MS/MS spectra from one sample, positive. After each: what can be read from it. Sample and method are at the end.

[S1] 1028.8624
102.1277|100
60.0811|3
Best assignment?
Ion formula probably C67H114NO6+. Confidence 0.76. Elutes at 23.5 min. Energy setting: 27.5.

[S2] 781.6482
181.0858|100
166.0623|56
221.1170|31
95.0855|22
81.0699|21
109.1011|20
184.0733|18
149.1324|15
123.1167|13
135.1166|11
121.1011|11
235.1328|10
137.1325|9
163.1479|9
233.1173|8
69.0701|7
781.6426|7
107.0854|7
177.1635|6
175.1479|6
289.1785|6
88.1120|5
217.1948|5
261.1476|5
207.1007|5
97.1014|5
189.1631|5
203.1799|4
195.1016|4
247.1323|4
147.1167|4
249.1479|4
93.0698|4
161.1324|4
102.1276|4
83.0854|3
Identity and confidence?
By mass alone: 109.1011 C8H13+, 95.0855 C7H11+, 81.0699 C6H9+. No confident formula. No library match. Elutes at 23.4 min. Energy setting: 27.5.

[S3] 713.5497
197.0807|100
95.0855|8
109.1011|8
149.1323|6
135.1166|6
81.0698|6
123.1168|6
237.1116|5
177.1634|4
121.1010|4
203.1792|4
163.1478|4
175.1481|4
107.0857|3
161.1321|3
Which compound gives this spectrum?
Main product ions: 197.0807 C10H13O4+, 95.0855 C7H11+. Ion formula probably C48H73O4+. Confidence 0.55. Elutes at 23.5 min. Energy setting: 27.5.

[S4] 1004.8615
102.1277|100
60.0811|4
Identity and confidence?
Ion formula probably C65H114NO6+. Confidence 0.77. Elutes at 23.5 min. Energy setting: 27.5.

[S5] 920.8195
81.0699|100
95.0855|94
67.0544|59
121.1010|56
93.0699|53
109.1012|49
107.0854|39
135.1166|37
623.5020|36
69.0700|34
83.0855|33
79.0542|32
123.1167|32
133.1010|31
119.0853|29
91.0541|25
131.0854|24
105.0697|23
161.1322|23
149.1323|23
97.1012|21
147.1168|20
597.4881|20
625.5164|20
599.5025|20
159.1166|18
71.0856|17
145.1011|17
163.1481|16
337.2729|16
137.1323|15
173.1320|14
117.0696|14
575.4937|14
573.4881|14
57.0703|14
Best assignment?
Ion formula probably C57H108NO7+. The spectrum may be mixed. Elutes at 23.5 min. Energy setting: 27.5.

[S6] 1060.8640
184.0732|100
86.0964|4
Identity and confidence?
Ion C64H119NO8P+, likely [M+H]+ of C64H118NO8P; structure open. Confidence 0.86. Elutes at 23.5 min. Energy setting: 27.5.

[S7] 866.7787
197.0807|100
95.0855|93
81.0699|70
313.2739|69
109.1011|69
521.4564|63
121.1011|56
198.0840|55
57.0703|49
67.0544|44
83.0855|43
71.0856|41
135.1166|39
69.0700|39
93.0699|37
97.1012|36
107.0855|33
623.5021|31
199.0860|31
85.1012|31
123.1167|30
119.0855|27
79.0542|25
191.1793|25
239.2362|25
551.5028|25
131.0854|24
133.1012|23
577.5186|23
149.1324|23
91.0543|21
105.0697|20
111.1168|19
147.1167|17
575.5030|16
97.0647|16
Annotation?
Assigned ions: 197.0807 C10H13O4+, 95.0855 C7H11+. Ion formula probably C53H104NO7+. The spectrum may be mixed. Elutes at 23.5 min. Energy setting: 27.5.

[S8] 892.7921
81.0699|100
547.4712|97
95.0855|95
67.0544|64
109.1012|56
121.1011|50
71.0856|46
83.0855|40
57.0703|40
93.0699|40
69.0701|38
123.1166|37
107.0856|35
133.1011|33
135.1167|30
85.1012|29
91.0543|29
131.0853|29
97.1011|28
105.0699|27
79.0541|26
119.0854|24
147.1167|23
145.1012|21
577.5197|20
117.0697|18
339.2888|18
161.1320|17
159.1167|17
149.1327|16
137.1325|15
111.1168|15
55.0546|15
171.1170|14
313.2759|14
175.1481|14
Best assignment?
Assigned ions: 547.4712 C35H63O4+, 121.1011 C9H13+, 109.1012 C8H13+, 95.0855 C7H11+, 81.0699 C6H9+, 67.0544 C5H7+. Ion formula probably C55H106NO7+. The spectrum may be mixed. Elutes at 23.5 min. Energy setting: 27.5.

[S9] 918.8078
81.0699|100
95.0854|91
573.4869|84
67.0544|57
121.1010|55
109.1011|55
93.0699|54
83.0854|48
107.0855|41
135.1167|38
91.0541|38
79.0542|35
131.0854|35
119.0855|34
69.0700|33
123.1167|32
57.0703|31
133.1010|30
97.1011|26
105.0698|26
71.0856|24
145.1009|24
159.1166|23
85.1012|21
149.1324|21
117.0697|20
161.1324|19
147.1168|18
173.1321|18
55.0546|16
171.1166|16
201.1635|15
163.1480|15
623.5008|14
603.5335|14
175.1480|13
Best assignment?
Fragment formulas: 573.4869 C37H65O4+, 95.0854 C7H11+, 81.0699 C6H9+. Ion C57H108NO7+, likely [M+NH4]+ of C57H104O7; structure open. Confidence 0.78. The spectrum may be mixed. Elutes at 23.5 min. Energy setting: 27.5.

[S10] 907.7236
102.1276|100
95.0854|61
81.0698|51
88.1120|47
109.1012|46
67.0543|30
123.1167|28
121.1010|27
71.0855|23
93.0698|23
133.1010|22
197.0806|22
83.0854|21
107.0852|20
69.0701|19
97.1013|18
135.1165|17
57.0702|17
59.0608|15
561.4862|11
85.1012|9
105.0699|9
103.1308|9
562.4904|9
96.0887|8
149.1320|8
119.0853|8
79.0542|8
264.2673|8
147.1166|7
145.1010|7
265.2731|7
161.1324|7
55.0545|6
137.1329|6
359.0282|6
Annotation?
By mass alone: 102.1276 C6H16N+, 95.0854 C7H11+, 81.0698 C6H9+. No confident formula. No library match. Elutes at 23.5 min. Energy setting: 27.5.

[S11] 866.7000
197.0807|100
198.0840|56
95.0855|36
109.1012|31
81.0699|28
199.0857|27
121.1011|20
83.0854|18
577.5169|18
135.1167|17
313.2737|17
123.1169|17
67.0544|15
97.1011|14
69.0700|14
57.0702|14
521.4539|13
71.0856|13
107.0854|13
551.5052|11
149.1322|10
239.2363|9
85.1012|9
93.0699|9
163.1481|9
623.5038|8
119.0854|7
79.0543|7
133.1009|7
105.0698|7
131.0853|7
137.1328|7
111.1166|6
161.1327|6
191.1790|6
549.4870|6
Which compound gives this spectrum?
By mass alone: 109.1012 C8H13+, 95.0855 C7H11+, 81.0699 C6H9+. No confident formula. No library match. Elutes at 23.6 min. Energy setting: 27.5.

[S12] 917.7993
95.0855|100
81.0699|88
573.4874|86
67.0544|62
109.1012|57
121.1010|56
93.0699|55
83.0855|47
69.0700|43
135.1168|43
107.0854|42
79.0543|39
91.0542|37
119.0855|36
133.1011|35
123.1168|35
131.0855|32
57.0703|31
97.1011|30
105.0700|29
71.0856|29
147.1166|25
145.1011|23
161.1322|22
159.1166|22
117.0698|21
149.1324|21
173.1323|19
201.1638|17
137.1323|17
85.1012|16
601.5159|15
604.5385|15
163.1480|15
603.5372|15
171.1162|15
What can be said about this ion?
Ion formula probably C57H106NO7+. Elutes at 23.5 min. Energy setting: 27.5.

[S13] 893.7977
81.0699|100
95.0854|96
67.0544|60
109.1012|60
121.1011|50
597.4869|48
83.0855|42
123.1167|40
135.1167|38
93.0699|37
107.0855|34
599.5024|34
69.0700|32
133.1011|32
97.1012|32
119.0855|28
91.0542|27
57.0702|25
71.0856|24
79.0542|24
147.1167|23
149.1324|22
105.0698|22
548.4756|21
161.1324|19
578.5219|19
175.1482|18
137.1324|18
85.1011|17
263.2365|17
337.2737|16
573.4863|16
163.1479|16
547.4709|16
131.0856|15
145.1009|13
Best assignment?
Ion formula probably C55H106NO7+. The spectrum may be mixed. Elutes at 23.5 min. Energy setting: 27.5.

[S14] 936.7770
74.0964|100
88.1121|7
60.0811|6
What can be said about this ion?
By mass alone: 88.1121 C5H14N+, 74.0964 C4H12N+, 60.0811 C3H10N+. No confident formula. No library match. Elutes at 23.5 min. Energy setting: 27.5.

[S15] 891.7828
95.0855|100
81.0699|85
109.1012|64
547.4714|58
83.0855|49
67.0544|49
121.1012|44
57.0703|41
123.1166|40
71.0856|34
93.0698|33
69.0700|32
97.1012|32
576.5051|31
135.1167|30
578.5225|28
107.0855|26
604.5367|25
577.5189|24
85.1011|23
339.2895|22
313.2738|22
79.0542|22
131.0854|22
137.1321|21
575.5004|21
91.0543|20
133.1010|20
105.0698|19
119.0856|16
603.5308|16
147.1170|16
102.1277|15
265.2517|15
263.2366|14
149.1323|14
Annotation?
Ion formula probably C55H104NO7+. Elutes at 23.4 min. Energy setting: 27.5.

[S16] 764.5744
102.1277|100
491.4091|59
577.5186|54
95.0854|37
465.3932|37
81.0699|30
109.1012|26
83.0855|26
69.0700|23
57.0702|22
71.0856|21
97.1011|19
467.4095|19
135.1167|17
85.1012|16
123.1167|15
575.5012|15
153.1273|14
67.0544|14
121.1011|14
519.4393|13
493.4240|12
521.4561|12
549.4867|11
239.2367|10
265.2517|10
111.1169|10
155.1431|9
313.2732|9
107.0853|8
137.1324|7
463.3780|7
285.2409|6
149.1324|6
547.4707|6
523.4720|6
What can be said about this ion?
By mass alone: 102.1277 C6H16N+, 95.0854 C7H11+, 81.0699 C6H9+. No confident formula. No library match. The spectrum may be mixed. Elutes at 23.4 min. Energy setting: 27.5.

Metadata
MS platform: Thermo Q Exactive Orbitrap
Study design: Heart lipidomics of wild type and CHCHD10 S55L heterozygous knock-in mice fed a control or high fat diet from in utero until 75 days. The study tests how high fat diet alters the heart lipid profile in mutant versus wild type mice.
Method: positive mode
Run type: pooled QC
Sample: treatment: High Fat Diet; genotype: WT; material: Heart
Title: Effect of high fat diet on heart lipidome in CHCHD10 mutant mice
